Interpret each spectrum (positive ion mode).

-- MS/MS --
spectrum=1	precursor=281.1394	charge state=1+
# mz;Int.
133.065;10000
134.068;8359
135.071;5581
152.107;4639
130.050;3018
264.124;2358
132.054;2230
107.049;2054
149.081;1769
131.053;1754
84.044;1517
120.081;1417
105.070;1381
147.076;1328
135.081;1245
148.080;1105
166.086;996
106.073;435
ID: Losses from the precursor: C6H10O4 to 135.081. Fragments with one fitting formula: 135.081 C9H11O+, 130.050 C5H8NO3+, 120.081 C8H10N+, 107.049 C7H7O+, 105.070 C8H9+, 84.044 C4H6NO+. Possible markers: 84.044 (glutamate or glutamine fragment). RT 1.4 min.

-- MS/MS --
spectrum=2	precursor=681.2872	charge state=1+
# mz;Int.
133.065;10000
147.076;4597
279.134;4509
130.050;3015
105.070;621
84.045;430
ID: Candidate ion formulas, none certain: C32H45N2O14+ (score 0.41, explains 97%). Fragments with one fitting formula: 147.076 C5H11N2O3+, 130.050 C5H8NO3+, 105.070 C8H9+. RT 1.5 min.

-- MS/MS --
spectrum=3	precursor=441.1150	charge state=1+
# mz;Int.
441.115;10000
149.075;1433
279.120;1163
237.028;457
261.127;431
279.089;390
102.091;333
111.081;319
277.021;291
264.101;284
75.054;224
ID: Candidate ion formulas, none certain: C19H25N2O6S2+ (score 0.51, explains 93%). If right, neutral C19H24N2O6S2, [M+H]+. If C19H25N2O6S2+: main product ions: 277.021 C10H13O5S2+, 264.101 C17H14NO2+, 261.127 C11H21N2O3S+, 149.075 C5H13N2OS+, 111.081 C7H11O+, 102.091 C5H12NO+. RT 1.6 min.

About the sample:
Species: Cucumis melo
Mass spectrometer: Q Exactive
Material: root
Treatment: Pseudomonas 1606 and 3610 together
Project: bacterized plants
